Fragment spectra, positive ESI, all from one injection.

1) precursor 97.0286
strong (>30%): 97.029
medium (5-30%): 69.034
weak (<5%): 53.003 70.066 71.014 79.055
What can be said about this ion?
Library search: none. No formula scored well. By mass alone: 71.014 C3H3O2+, 69.034 C4H5O+. tR 393 s.

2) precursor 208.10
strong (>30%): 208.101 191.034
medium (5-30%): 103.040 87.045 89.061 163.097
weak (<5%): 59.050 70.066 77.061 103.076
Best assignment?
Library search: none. No formula scored well. By mass alone: 103.076 C5H11O2+, 103.040 C4H7O3+, 89.061 C4H9O2+, 87.045 C4H7O2+, 77.061 C3H9O2+, 70.066 C4H8N+, 59.050 C3H7O+. tR 393 s.

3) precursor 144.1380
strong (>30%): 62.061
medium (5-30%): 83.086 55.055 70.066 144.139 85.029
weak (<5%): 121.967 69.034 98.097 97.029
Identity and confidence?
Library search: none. No formula scored well. By mass alone: 83.086 C6H11+, 70.066 C4H8N+, 62.061 C2H8NO+, 55.055 C4H7+. tR 394 s.

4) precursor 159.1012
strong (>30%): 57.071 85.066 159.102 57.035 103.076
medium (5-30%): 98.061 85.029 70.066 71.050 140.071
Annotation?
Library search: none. No formula scored well. By mass alone: 103.076 C5H11O2+, 98.061 C5H8NO+, 85.066 C5H9O+, 85.029 C4H5O2+, 71.050 C4H7O+, 57.071 C4H9+, 57.035 C3H5O+. tR 394 s.

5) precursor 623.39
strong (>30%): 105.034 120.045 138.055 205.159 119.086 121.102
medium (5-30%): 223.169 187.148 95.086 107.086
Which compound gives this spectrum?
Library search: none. No formula scored well. By mass alone: 121.102 C9H13+, 119.086 C9H11+, 107.086 C8H11+, 95.086 C7H11+. tR 395 s.

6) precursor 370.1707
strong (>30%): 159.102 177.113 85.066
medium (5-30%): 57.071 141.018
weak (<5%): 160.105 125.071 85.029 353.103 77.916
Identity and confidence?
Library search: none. No formula scored well. By mass alone: 85.066 C5H9O+, 57.071 C4H9+. tR 397 s.

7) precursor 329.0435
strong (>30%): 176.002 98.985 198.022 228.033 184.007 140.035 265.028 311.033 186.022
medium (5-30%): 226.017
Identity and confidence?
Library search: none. No formula scored well. By mass alone: 140.035 C6H6NO3+. tR 397 s.

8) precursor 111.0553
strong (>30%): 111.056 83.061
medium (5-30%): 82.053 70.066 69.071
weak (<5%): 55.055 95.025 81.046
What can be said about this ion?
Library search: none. No formula scored well. By mass alone: 83.061 C4H7N2+, 55.055 C4H7+. tR 398 s.

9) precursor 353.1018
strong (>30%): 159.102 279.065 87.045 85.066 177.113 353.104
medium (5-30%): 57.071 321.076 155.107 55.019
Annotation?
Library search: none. No formula scored well. By mass alone: 87.045 C4H7O2+, 85.066 C5H9O+, 57.071 C4H9+, 55.019 C3H3O+. tR 398 s.

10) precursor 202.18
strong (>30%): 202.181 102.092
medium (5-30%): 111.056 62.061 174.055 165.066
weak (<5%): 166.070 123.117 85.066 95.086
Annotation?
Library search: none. No formula scored well. By mass alone: 102.092 C5H12NO+, 62.061 C2H8NO+. tR 399 s.

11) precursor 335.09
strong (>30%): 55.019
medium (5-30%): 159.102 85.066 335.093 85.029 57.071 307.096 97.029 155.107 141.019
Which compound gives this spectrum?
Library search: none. No formula scored well. By mass alone: 97.029 C5H5O2+, 85.066 C5H9O+, 85.029 C4H5O2+. tR 400 s.

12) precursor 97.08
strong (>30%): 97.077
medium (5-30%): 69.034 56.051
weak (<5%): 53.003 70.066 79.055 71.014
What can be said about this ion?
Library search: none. No formula scored well. tR 400 s.

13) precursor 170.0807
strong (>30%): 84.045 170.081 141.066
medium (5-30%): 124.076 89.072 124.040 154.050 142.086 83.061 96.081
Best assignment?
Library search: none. No formula scored well. By mass alone: 141.066 C6H9N2O2+, 124.040 C6H6NO2+, 96.081 C6H10N+, 89.072 C3H9N2O+, 84.045 C4H6NO+. tR 401 s.

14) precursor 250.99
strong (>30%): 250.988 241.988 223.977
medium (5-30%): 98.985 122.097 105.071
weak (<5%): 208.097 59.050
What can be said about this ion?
Likely inorganic or metal-containing ion. tR 402 s.

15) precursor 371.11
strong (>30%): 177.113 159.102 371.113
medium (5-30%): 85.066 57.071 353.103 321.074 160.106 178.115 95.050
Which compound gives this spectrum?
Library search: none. No formula scored well. By mass alone: 95.050 C6H7O+, 85.066 C5H9O+, 57.071 C4H9+. tR 402 s.

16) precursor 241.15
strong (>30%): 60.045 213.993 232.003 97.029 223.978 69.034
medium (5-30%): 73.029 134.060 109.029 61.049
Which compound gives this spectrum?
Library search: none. No formula scored well. By mass alone: 60.045 C2H6NO+. tR 403 s.

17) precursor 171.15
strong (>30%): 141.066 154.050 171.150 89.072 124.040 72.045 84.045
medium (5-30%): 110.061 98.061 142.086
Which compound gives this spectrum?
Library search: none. No formula scored well. By mass alone: 98.061 C5H8NO+, 89.072 C3H9N2O+, 84.045 C4H6NO+, 72.045 C3H6NO+. tR 403 s.

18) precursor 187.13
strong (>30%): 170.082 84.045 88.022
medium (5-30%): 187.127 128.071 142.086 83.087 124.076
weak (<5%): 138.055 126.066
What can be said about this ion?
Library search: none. No formula scored well. tR 404 s.

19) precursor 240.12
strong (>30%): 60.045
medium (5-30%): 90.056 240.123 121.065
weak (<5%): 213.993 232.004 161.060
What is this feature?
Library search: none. No formula scored well. By mass alone: 90.056 C3H8NO2+, 60.045 C2H6NO+. tR 405 s.

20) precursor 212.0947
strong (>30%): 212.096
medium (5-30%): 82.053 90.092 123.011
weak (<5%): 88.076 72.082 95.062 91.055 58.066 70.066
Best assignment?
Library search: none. No formula scored well. By mass alone: 95.062 C5H7N2+, 91.055 C7H7+, 90.092 C4H12NO+, 88.076 C4H10NO+, 72.082 C4H10N+, 70.066 C4H8N+, 58.066 C3H8N+. tR 406 s.

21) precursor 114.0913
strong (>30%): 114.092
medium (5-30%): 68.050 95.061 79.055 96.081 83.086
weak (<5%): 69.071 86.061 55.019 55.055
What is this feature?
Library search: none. No formula scored well. By mass alone: 96.081 C6H10N+, 86.061 C4H8NO+, 83.086 C6H11+, 69.071 C5H9+, 68.050 C4H6N+, 55.055 C4H7+, 55.019 C3H3O+. tR 409 s.

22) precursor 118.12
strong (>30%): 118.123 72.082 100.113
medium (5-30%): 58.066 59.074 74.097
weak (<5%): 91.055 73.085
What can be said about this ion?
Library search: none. No formula scored well. tR 410 s.

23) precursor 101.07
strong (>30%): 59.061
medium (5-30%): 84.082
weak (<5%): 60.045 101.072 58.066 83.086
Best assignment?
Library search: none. No formula scored well. By mass alone: 59.061 C2H7N2+. tR 411 s.

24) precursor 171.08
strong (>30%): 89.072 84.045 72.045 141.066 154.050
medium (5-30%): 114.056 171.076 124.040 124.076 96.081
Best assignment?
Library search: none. No formula scored well. By mass alone: 96.081 C6H10N+. tR 412 s.

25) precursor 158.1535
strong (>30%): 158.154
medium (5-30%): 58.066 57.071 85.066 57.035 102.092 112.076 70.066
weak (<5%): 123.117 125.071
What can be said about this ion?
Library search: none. No formula scored well. By mass alone: 102.092 C5H12NO+, 85.066 C5H9O+, 58.066 C3H8N+, 57.071 C4H9+, 57.035 C3H5O+. tR 414 s.

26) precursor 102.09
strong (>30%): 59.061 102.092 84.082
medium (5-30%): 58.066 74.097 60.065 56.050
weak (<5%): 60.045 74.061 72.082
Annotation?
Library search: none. No formula scored well. By mass alone: 59.061 C2H7N2+, 58.066 C3H8N+, 56.050 C3H6N+. tR 414 s.

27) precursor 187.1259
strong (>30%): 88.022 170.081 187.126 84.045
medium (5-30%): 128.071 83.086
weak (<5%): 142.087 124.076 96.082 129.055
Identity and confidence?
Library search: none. No formula scored well. By mass alone: 83.086 C6H11+. tR 415 s.

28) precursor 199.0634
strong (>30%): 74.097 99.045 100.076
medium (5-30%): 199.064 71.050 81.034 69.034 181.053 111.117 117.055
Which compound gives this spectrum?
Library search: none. No formula scored well. By mass alone: 81.034 C5H5O+, 71.050 C4H7O+, 69.034 C4H5O+. tR 415 s.

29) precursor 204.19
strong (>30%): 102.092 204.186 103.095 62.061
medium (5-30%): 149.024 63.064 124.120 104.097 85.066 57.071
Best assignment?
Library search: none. No formula scored well. tR 415 s.

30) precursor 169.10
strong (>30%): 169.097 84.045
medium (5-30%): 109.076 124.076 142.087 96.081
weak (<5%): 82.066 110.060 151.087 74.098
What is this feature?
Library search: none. No formula scored well. By mass alone: 82.066 C5H8N+. tR 416 s.

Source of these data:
Organism: Geodermatophilaceae_bacterium
Mass spectrometer: Q Exactive
Preparation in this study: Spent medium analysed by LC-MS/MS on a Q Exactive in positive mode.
This injection: strain: URHA0031; method: Q Exactive, positive mode, LC-MS/MS; treatment: bacterial isolate incubation in plant exudates; material: spent medium
Title: Avena isolates exudates uptake
